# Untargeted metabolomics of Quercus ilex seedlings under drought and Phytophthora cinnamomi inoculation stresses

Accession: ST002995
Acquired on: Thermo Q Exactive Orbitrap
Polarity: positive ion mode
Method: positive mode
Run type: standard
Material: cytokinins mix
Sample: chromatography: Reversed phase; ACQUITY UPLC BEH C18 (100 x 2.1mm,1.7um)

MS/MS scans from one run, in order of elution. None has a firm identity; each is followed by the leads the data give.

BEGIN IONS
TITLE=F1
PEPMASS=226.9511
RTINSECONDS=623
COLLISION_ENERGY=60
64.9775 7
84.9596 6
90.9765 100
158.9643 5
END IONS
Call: Reads as inorganic or metal-containing ion. Estimated probability 0.80.

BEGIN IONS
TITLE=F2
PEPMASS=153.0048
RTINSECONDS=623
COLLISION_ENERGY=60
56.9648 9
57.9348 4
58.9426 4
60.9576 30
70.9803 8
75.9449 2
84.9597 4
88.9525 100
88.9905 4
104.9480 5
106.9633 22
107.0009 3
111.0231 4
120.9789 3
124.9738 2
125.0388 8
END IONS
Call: Reads as inorganic or metal-containing ion. Estimated probability 0.80.

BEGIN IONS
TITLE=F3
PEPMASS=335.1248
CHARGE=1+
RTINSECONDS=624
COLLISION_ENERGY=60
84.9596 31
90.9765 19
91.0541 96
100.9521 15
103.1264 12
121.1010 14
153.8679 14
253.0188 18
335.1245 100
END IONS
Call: [M+Na]+ of C19H20O4; probably Benzyl butyl phthalate, CCCCOC(=O)c1ccccc1C(=O)OCc1ccccc1 or a near isomer. Estimated probability 0.73.
Candidates for C19H20O4 [M+Na]+, with the chance of each: 22% Benzyl butyl phthalate, CCCCOC(=O)c1ccccc1C(=O)OCc1ccccc1 | 5% C=CCc1c2c(cc3c(=O)cc(C(=O)OCC)oc13)CCCC2 | 73% not listed
Fragment ions: 91.0541 = C7H7+ | 121.1010 = C9H13+ | 335.1245 = precursor

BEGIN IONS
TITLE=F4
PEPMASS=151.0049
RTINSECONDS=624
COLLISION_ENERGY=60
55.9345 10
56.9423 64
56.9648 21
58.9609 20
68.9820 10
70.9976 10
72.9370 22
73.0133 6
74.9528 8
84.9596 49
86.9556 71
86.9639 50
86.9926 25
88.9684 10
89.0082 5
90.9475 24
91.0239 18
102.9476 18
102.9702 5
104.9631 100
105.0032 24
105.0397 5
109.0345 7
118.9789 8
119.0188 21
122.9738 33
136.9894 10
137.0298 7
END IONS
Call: Reads as inorganic or metal-containing ion. Estimated probability 0.80. The spectrum may be mixed.

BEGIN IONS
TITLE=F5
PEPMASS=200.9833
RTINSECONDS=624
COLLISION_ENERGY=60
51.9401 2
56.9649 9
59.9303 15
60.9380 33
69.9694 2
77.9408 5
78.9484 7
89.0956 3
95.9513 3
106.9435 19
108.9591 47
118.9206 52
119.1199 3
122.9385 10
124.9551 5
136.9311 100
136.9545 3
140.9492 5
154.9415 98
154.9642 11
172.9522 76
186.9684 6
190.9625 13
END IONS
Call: Reads as inorganic or metal-containing ion. Estimated probability 0.80. The spectrum may be mixed.

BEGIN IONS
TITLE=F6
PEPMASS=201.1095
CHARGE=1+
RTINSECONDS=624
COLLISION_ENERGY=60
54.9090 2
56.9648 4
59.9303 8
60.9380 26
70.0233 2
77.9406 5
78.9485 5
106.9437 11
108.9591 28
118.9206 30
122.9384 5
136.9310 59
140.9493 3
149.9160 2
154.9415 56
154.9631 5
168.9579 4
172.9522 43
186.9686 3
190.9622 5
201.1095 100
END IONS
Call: Reads as inorganic or metal-containing ion. Estimated probability 0.80.

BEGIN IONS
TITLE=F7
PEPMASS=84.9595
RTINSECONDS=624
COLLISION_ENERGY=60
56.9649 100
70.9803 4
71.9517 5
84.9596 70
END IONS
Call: Reads as inorganic or metal-containing ion. Estimated probability 0.80.

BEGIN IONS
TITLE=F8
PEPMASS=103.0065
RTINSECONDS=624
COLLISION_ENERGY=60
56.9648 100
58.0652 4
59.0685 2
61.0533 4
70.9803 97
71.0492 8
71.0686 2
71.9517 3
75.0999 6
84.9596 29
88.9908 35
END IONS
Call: Probably not a sample metabolite as such: calcium adduct ion, CaC2H7O2+. Estimated probability 0.87.
